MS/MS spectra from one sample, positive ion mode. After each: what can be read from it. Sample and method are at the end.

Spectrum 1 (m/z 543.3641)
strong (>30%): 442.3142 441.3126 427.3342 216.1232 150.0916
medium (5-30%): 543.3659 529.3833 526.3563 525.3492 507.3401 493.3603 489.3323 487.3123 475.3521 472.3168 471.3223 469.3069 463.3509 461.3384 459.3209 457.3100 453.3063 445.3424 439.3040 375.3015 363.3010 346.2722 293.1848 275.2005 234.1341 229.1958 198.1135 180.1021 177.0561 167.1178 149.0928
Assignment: Ion formula probably C28H51N2O8+. This ion alone may not settle the call. Eluted at 313 s.
Peak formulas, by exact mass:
- m/z 149.0928 C5H13N2O3+
- m/z 150.0916 C9H12NO+
- m/z 167.1178 C9H15N2O+
- m/z 180.1021 C10H14NO2+
- m/z 198.1135 C10H16NO3+
- m/z 216.1232 C10H18NO4+
- m/z 229.1958 C17H25+
- m/z 234.1341 C10H20NO5+
- m/z 275.2005 C18H27O2+
- m/z 363.3010 C22H39N2O2+
- m/z 375.3015 C23H39N2O2+
- m/z 441.3126 C27H41N2O3+
- m/z 445.3424 C27H45N2O3+ (CH6O5 lost)
- m/z 459.3209 C27H43N2O4+ (CH8O4 lost)
- m/z 461.3384 C27H45N2O4+ (CH6O4 lost)
- m/z 471.3223 C28H43N2O4+ (H8O4 lost)
- m/z 489.3323 C28H45N2O5+ (3 H2O lost)
- m/z 543.3659 C28H51N2O8+ (precursor)

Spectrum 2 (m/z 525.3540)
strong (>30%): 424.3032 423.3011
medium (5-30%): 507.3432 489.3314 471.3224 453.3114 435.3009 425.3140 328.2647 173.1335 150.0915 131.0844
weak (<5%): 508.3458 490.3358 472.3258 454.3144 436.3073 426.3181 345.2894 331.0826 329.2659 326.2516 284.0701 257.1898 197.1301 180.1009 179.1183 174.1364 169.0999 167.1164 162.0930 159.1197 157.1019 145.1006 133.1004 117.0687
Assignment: Likely formula C28H48N2O7 ([M+H]+, ion C28H49N2O7+). Eluted at 316 s.
Peak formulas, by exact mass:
- m/z 145.1006 C11H13+
- m/z 150.0915 C9H12NO+
- m/z 173.1335 C13H17+
- m/z 328.2647 C22H34NO+
- m/z 423.3011 C27H39N2O2+
- m/z 435.3009 C28H39N2O2+ (H10O5 lost)
- m/z 453.3114 C28H41N2O3+ (H8O4 lost)
- m/z 471.3224 C28H43N2O4+ (3 H2O lost)
- m/z 489.3314 C28H45N2O5+ (2 H2O lost)
- m/z 507.3432 C28H47N2O6+ (H2O lost)

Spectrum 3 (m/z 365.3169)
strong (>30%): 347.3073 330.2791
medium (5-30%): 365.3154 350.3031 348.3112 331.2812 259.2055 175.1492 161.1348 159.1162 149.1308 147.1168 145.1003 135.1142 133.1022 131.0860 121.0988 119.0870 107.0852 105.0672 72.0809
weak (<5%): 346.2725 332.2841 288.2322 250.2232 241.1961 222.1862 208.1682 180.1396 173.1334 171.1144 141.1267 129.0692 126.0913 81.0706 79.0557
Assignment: Tentatively the lipid FA 18:3;O amide of putrescine (C22H40N2O2, [M+H]+). Eluted at 319 s.
Peak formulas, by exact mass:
- m/z 72.0809 C4H10N+
- m/z 81.0706 C6H9+
- m/z 107.0852 C8H11+
- m/z 126.0913 C7H12NO+
- m/z 129.0692 C10H9+
- m/z 131.0860 C10H11+
- m/z 133.1022 C10H13+
- m/z 141.1267 C9H17O+
- m/z 147.1168 C11H15+
- m/z 159.1162 C12H15+
- m/z 175.1492 C13H19+
- m/z 222.1862 C14H24NO+
- m/z 288.2322 C19H30NO+ (C3H11NO lost)
- m/z 330.2791 C22H36NO+ (H2O + NH3 lost)
- m/z 365.3154 C22H41N2O2+ (precursor)

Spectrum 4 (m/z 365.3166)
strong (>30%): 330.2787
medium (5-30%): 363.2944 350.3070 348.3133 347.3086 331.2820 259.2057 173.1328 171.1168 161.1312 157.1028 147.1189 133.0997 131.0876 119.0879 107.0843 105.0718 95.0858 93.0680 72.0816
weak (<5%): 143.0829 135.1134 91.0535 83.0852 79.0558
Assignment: Losses from the precursor: H2O + NH3 to 330.2787. Candidate ion formulas, none certain: C22H41N2O2+ 0.85. The first would be C22H40N2O2 as [M+H]+. Under C22H41N2O2+: fragment formulas: 330.2787 C22H36NO+, 173.1328 C13H17+, 171.1168 C13H15+, 135.1134 C5H15N2O2+, 95.0858 C7H11+, 91.0535 C7H7+, 83.0852 C6H11+, 72.0816 C4H10N+. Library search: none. Eluted at 320 s.

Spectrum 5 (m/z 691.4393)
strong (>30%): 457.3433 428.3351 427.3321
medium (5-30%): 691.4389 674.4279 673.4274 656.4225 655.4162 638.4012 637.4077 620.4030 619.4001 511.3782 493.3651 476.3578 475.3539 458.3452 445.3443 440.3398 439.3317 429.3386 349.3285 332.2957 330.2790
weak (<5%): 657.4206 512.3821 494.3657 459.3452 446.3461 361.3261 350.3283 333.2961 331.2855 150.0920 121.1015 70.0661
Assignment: Losses from the precursor: H2O to 673.4274. No formula scored well. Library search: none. Eluted at 321 s.

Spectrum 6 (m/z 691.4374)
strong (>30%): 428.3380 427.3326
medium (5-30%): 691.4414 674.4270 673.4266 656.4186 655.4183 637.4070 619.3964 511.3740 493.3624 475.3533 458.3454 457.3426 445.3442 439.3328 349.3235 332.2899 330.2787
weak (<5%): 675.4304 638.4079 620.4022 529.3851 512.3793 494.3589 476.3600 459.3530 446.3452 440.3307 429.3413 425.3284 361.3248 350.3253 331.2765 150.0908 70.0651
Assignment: Losses from the precursor: H2O to 673.4266, 3 H2O to 637.4070. No formula scored well. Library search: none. Eluted at 322 s.

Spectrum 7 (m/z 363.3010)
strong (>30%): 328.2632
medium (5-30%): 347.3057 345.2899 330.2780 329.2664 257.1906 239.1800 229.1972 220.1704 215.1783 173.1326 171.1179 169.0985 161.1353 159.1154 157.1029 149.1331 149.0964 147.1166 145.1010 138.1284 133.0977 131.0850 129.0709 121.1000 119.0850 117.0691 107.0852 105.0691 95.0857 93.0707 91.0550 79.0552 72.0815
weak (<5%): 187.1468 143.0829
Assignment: Tentatively the lipid FA 18:4;O amide of putrescine (C22H38N2O2, [M+H]+). Eluted at 323 s.
Peak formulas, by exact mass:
- m/z 72.0815 C4H10N+
- m/z 79.0552 C6H7+
- m/z 91.0550 C7H7+
- m/z 93.0707 C7H9+
- m/z 95.0857 C7H11+
- m/z 105.0691 C8H9+
- m/z 107.0852 C8H11+
- m/z 117.0691 C9H9+
- m/z 119.0850 C9H11+
- m/z 129.0709 C10H9+
- m/z 131.0850 C10H11+
- m/z 133.0977 C5H13N2O2+
- m/z 138.1284 C9H16N+
- m/z 145.1010 C11H13+
- m/z 147.1166 C11H15+
- m/z 149.0964 C10H13O+
- m/z 149.1331 C11H17+
- m/z 171.1179 C13H15+
- m/z 173.1326 C13H17+
- m/z 220.1704 C14H22NO+
- m/z 328.2632 C22H34NO+ (H2O + NH3 lost)
- m/z 345.2899 C22H37N2O+ (H2O lost)

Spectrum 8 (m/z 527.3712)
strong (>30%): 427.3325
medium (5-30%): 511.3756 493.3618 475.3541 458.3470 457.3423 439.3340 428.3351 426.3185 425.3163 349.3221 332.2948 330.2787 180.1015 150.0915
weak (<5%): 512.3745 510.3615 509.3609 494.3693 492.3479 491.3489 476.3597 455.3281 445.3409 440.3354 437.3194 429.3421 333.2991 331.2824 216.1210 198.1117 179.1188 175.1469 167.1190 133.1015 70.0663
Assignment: Likely formula C28H50N2O7 ([M+H]+, ion C28H51N2O7+). This scan alone may not settle the call. Eluted at 325 s.
Peak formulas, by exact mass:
- m/z 150.0915 C9H12NO+
- m/z 180.1015 C10H14NO2+
- m/z 330.2787 C22H36NO+
- m/z 332.2948 C22H38NO+
- m/z 349.3221 C22H41N2O+
- m/z 425.3163 C27H41N2O2+
- m/z 427.3325 C27H43N2O2+

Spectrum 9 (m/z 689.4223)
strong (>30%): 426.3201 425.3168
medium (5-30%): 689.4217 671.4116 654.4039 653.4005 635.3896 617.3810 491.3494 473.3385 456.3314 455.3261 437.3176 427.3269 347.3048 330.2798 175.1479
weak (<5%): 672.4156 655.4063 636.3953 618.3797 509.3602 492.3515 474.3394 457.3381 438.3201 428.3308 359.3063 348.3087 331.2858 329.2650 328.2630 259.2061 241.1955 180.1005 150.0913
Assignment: Losses from the precursor: H2O to 671.4116, 2 H2O to 653.4005. No formula scored well. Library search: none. Eluted at 327 s.

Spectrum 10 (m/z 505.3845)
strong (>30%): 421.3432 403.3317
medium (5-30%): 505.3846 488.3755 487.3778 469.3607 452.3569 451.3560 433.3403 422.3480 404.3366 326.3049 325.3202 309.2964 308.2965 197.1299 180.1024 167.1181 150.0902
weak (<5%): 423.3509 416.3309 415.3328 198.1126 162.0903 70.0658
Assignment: Losses from the precursor: C6H12O6 to 325.3202. Fragments with one fitting formula: 167.1181 C9H15N2O+. Candidate ion formulas, none certain: C26H53N2O7+ 0.34. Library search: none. Eluted at 330 s.

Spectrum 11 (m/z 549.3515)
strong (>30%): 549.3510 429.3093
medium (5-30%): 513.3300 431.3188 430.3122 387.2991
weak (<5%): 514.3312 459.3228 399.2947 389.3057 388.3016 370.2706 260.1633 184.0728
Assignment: Likely formula C28H50N2O7 ([M+Na]+, ion C28H50N2NaO7+). This ion alone may not settle the call. Eluted at 331 s.
Peak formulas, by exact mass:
- m/z 387.2991 C22H40N2NaO2+
- m/z 429.3093 C24H42N2NaO3+
- m/z 549.3510 C28H50N2NaO7+ (precursor)

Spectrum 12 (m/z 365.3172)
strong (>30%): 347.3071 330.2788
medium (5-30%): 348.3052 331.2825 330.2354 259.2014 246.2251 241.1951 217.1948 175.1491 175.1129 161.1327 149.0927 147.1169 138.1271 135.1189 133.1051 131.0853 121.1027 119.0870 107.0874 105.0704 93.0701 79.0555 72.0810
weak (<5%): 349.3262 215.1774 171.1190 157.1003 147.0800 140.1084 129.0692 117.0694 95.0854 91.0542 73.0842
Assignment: Tentatively the lipid FA 18:3;O amide of putrescine (C22H40N2O2, [M+H]+). Eluted at 333 s.
Peak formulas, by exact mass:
- m/z 72.0810 C4H10N+
- m/z 91.0542 C7H7+
- m/z 93.0701 C7H9+
- m/z 95.0854 C7H11+
- m/z 105.0704 C8H9+
- m/z 117.0694 C9H9+
- m/z 129.0692 C10H9+
- m/z 131.0853 C10H11+
- m/z 138.1271 C9H16N+
- m/z 147.0800 C10H11O+
- m/z 147.1169 C11H15+
- m/z 161.1327 C12H17+
- m/z 175.1129 C12H15O+
- m/z 175.1491 C13H19+
- m/z 217.1948 C16H25+
- m/z 330.2788 C22H36NO+ (H2O + NH3 lost)
- m/z 347.3071 C22H39N2O+ (H2O lost)

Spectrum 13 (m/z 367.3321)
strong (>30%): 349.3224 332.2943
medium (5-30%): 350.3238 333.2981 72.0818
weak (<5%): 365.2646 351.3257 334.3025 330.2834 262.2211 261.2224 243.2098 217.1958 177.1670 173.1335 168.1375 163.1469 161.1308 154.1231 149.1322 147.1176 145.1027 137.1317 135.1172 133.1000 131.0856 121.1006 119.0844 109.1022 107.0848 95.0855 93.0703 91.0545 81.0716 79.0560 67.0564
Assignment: Likely formula C22H42N2O2 ([M+H]+, ion C22H43N2O2+). Eluted at 334 s.
Peak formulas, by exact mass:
- m/z 72.0818 C4H10N+
- m/z 332.2943 C22H38NO+ (H2O + NH3 lost)
- m/z 349.3224 C22H41N2O+ (H2O lost)

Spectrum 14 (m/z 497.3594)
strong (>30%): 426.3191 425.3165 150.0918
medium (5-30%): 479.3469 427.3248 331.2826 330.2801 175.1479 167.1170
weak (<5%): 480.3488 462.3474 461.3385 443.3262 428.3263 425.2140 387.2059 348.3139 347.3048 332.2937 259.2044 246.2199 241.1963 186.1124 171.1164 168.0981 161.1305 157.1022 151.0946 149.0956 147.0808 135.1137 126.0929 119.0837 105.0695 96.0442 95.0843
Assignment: Ion formula probably C27H49N2O6+. Eluted at 338 s.
Peak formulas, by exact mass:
- m/z 150.0918 C9H12NO+
- m/z 175.1479 C13H19+
- m/z 330.2801 C22H36NO+
- m/z 425.3165 C27H41N2O2+ (H8O4 lost)
- m/z 443.3262 C27H43N2O3+ (3 H2O lost)
- m/z 479.3469 C27H47N2O5+ (H2O lost)

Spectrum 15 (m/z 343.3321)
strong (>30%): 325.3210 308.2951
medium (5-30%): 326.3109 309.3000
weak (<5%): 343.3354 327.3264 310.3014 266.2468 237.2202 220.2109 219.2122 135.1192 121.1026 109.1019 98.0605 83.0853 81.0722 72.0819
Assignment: Losses from the precursor: H2O to 325.3210, H2O + NH3 to 308.2951. Candidate ion formulas, none certain: C20H43N2O2+ 0.95. The first would be C20H42N2O2 as [M+H]+. Under C20H43N2O2+: peaks explained: 325.3210 C20H41N2O+, 308.2951 C20H38NO+. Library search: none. Eluted at 338 s.

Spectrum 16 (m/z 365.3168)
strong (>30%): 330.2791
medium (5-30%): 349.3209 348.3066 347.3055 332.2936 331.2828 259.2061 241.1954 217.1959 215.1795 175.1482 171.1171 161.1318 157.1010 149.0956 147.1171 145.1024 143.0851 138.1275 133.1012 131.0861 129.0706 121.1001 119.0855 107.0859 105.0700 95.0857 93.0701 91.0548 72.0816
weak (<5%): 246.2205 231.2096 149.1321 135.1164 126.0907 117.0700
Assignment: Tentatively the lipid FA 18:3;O amide of putrescine (C22H40N2O2, [M+H]+). Eluted at 342 s.
Peak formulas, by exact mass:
- m/z 72.0816 C4H10N+
- m/z 91.0548 C7H7+
- m/z 93.0701 C7H9+
- m/z 95.0857 C7H11+
- m/z 105.0700 C8H9+
- m/z 107.0859 C8H11+
- m/z 117.0700 C9H9+
- m/z 119.0855 C9H11+
- m/z 126.0907 C7H12NO+
- m/z 129.0706 C10H9+
- m/z 131.0861 C10H11+
- m/z 133.1012 C10H13+
- m/z 135.1164 C10H15+
- m/z 138.1275 C9H16N+
- m/z 143.0851 C11H11+
- m/z 147.1171 C11H15+
- m/z 149.0956 C10H13O+
- m/z 149.1321 C11H17+
- m/z 157.1010 C12H13+
- m/z 161.1318 C12H17+
- m/z 171.1171 C13H15+
- m/z 175.1482 C13H19+
- m/z 217.1959 C16H25+
- m/z 330.2791 C22H36NO+ (H2O + NH3 lost)
- m/z 347.3055 C22H39N2O+ (H2O lost)

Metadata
Source given for the study: food metagenome
MS platform: maXis
This injection: method: C18 reverse phase UHPLC, ESI positive, Bruker maXis impact HD; extract: ethanol-water (19:1); setting: solid material, frozen; material: Grain_mixture_only_brewing; food category: food_source_plant
Study: GFOP - Food - Beverage - Data set 1
